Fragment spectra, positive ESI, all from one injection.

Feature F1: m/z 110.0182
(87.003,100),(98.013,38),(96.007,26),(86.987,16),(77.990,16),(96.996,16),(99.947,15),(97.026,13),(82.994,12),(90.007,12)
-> Probably not a sample metabolite as such: magnesium adduct ion, MgC2H7O2Na+. A better scan would help confirm this. Retention time: 7.1 min.

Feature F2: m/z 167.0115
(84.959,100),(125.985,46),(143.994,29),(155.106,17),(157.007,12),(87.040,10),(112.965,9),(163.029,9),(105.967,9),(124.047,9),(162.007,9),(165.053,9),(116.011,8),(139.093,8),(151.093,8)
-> Reads as inorganic or metal-containing ion. Retention time: 7.3 min.

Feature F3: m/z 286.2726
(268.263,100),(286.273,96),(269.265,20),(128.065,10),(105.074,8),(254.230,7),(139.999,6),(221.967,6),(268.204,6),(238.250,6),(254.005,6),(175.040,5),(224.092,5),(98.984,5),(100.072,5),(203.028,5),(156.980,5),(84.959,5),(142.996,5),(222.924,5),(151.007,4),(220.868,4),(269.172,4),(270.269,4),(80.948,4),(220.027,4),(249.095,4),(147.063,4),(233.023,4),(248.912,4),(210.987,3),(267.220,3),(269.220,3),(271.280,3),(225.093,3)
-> Tentatively the lipid SPB 17:1;O2 (C17H35NO2, [M+H]+). Retention time: 7.3 min.
Annotated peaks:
- 238.250 C16H32N+ (CH4O2 lost)
- 268.263 C17H34NO+ (H2O lost)
- 286.273 C17H36NO2+ (precursor)

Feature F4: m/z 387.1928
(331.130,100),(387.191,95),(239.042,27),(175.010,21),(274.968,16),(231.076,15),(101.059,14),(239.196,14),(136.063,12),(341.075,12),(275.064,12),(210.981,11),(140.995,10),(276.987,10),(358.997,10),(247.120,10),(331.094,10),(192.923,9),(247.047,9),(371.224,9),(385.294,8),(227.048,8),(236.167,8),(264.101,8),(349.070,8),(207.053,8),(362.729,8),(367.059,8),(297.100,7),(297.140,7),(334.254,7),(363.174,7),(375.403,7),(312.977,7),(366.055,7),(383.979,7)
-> Tentatively C#CCCCCC(=O)NC(=O)CC(NC(=O)CCc1ccc(C)cc1)C(=O)O or a related isomer (C21H26N2O5, [M+H]+). Retention time: 7.4 min.
Annotated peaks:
- 101.059 C5H9O2+
- 136.063 C7H8N2O+•
- 207.053 C13H7N2O+
- 231.076 C12H11N2O3+
- 275.064 C13H11N2O5+
- 297.140 C21H17N2+ (H10O5 lost)
- 331.130 C17H19N2O5+ (C4H8 lost)
- 387.191 C21H27N2O5+ (precursor)
Chance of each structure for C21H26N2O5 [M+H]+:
- C#CCCCCC(=O)NC(=O)CC(NC(=O)CCc1ccc(C)cc1)C(=O)O, p=0.45
- something else, p=0.55

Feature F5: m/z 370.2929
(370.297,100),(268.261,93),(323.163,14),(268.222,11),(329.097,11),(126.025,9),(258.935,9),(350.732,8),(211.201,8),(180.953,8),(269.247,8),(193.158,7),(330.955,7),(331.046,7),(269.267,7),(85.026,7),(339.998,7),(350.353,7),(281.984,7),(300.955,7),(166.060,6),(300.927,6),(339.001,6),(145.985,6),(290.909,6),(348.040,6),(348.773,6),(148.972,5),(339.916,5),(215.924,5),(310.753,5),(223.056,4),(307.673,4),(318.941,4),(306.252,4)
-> Best ion formula, uncertain: C21H40NO4+. A better scan would help confirm this. Retention time: 7.6 min.
Annotated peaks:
- 193.158 C13H21O+
- 268.261 C17H34NO+
- 269.247 C17H33O2+
- 370.297 C21H40NO4+ (precursor)

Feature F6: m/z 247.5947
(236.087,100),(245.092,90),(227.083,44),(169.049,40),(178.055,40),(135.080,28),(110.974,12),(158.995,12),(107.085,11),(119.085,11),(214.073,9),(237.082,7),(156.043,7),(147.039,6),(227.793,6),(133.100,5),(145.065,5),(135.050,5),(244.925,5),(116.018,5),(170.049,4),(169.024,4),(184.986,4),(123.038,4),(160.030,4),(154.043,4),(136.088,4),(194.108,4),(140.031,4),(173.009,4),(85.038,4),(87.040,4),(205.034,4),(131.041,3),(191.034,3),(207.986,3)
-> No confident match or formula. Retention time: 7.5 min.

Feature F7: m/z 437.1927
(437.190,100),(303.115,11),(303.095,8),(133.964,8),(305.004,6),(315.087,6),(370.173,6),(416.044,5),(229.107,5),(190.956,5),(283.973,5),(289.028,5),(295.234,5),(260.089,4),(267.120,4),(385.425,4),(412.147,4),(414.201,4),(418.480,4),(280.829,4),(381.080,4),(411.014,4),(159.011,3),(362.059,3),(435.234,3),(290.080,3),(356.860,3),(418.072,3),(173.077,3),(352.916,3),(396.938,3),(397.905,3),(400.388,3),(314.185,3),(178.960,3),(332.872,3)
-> Best ion formula, uncertain: C24H30NaO6+. Retention time: 7.4 min.

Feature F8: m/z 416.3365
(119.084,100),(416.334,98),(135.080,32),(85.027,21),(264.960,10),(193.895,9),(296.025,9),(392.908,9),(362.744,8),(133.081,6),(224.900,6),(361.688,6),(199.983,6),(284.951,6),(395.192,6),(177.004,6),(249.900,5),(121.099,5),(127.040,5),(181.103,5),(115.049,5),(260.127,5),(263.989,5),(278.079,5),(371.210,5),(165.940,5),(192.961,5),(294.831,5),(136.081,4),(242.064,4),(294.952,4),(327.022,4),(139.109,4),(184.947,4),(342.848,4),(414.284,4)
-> The ion is C23H46NO5+. A better scan would help confirm this. Retention time: 7.9 min.

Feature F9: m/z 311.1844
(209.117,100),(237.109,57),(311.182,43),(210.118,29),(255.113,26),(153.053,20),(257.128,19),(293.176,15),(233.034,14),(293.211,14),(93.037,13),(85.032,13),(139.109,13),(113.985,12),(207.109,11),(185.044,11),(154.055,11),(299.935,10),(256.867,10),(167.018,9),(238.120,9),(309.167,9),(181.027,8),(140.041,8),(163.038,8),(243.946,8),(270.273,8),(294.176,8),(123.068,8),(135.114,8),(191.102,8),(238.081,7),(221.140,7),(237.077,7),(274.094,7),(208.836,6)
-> Best ion formula, uncertain: C17H27O5+. Much of the strong signal is not assigned to this ion. Retention time: 7.0 min.

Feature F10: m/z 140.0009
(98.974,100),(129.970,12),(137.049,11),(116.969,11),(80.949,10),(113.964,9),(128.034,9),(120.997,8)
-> Ranked ion formulas (unconfirmed): C5H3ClN3+ 0.19. Retention time: 7.1 min.

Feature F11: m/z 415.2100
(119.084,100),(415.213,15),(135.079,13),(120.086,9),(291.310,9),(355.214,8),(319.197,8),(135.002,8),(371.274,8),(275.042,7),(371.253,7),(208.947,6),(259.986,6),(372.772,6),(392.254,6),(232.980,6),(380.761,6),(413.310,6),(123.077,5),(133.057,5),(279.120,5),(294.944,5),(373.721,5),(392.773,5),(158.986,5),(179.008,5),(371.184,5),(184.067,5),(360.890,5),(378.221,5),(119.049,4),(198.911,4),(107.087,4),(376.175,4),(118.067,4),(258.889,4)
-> Best ion formula, uncertain: C24H31O6+. Retention time: 8.0 min.
Annotated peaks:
- 119.049 C8H7O+
- 119.084 C9H11+
- 135.079 C9H11O+
- 371.184 C22H27O5+ (C2H4O lost)
- 415.213 C24H31O6+ (precursor)

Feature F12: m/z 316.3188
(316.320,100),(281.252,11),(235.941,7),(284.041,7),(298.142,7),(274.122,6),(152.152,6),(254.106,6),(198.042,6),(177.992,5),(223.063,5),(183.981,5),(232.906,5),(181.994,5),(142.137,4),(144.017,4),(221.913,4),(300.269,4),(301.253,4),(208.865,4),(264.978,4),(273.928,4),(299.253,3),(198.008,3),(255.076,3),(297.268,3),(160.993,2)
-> Best ion formula, uncertain: C19H42NO2+. A better scan would help confirm this. Retention time: 7.7 min.

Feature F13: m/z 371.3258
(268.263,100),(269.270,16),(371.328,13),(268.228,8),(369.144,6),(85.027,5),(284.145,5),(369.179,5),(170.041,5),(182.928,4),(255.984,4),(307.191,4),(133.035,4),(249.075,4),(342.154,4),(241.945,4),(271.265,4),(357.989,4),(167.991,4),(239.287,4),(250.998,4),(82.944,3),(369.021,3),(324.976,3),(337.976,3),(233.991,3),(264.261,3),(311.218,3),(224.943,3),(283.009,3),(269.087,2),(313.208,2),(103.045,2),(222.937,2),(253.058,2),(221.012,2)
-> Best ion formula, uncertain: C21H43N2O3+. Retention time: 7.5 min.
Annotated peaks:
- 85.027 C4H5O2+
- 268.228 C16H30NO2+
- 268.263 C17H34NO+
- 371.328 C21H43N2O3+ (precursor)

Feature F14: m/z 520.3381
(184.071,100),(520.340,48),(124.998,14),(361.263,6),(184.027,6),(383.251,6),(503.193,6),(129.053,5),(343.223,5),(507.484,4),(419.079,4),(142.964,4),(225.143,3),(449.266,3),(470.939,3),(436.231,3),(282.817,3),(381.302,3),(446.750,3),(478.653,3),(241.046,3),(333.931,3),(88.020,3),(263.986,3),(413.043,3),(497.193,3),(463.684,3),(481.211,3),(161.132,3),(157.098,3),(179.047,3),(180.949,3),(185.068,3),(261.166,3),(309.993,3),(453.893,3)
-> The ion is C26H51NO7P+. A better scan would help confirm this. Retention time: 8.1 min.

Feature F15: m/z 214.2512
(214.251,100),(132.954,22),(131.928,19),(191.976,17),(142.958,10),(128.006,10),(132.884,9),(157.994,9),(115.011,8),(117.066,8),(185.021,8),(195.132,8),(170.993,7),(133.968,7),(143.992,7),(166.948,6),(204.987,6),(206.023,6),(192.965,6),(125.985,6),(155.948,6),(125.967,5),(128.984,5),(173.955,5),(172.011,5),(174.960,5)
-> Best ion formula, uncertain: C14H32N+. A better scan would help confirm this. Retention time: 7.2 min.

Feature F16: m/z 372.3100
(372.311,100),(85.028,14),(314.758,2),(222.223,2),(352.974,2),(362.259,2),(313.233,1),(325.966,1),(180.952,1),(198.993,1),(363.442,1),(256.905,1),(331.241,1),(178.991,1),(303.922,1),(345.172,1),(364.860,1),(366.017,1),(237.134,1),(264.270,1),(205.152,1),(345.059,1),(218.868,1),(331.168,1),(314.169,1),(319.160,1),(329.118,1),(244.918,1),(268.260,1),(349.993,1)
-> Best ion formula, uncertain: C21H42NO4+. Class: Fatty Acyls. Retention time: 8.0 min.
Annotated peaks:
- 85.028 C4H5O2+
- 372.311 C21H42NO4+ (precursor)

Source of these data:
Source: Mus musculus
Instrument: Bruker impact HD (Q-TOF)
Study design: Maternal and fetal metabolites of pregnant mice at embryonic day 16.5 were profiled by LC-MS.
Time: embryonic day 16.5
Study: Maternal and fetal metabolites GF/SPF E16.5 (mouse)
Repository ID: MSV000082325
